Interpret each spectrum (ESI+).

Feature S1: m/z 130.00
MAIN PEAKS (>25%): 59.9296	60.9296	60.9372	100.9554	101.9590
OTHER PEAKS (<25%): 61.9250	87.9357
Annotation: Reads as inorganic or metal-containing ion. RT = 893 s

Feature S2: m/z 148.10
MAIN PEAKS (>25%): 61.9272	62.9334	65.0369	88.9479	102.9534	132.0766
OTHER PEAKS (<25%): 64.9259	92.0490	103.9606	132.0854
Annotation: Reads as inorganic or metal-containing ion. RT = 892 s

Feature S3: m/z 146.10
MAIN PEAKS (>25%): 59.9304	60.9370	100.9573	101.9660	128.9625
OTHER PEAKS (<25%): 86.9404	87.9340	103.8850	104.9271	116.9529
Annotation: Reads as inorganic or metal-containing ion. RT = 892 s

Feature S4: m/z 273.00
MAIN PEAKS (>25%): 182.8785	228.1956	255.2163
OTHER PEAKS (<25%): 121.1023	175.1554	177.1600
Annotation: Reads as inorganic or metal-containing ion. A better scan would help confirm this. RT = 893 s

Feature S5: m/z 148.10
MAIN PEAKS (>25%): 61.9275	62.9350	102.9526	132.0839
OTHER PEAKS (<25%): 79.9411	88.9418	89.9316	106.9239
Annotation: Reads as inorganic or metal-containing ion. A better scan would help confirm this. RT = 894 s

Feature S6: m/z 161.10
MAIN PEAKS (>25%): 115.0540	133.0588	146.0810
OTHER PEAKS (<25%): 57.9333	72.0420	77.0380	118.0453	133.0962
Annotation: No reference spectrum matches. No formula scored well. RT = 895 s

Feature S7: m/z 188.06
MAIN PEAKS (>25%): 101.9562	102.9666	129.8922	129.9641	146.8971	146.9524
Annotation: Reads as inorganic or metal-containing ion. RT = 894 s

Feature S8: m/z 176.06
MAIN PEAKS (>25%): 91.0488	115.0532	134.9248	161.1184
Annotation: Reads as inorganic or metal-containing ion. A better scan would help confirm this. RT = 894 s

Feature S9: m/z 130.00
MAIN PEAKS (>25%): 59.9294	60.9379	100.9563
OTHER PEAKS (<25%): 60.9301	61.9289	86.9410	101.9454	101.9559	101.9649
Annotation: Reads as inorganic or metal-containing ion. RT = 895 s

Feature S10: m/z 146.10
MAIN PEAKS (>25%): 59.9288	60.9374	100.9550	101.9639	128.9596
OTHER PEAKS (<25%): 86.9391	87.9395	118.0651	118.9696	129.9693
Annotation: Reads as inorganic or metal-containing ion. RT = 895 s

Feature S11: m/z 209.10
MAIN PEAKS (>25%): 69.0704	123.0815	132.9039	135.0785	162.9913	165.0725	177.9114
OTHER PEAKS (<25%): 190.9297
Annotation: Reads as inorganic or metal-containing ion. A better scan would help confirm this. RT = 893 s

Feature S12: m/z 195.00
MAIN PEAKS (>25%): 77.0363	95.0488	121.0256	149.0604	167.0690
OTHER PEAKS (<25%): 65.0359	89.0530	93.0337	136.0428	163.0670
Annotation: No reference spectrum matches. No formula scored well. RT = 896 s

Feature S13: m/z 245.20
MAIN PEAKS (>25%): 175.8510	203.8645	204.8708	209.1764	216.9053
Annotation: Reads as inorganic or metal-containing ion. A better scan would help confirm this. RT = 893 s

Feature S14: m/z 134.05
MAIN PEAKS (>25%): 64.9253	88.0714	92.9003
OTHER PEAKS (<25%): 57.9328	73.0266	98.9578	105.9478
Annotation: Reads as inorganic or metal-containing ion. RT = 894 s

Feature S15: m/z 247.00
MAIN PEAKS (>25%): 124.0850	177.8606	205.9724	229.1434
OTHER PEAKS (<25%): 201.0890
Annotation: Reads as inorganic or metal-containing ion. A better scan would help confirm this. RT = 893 s

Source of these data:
Species: Mus musculus
MS platform: ABI Sciex 5600 TripleTOF
Material: serum
Treatment: none (chow diet)
Genotype: Ahr heterozygous (Ahr+/-)
Study: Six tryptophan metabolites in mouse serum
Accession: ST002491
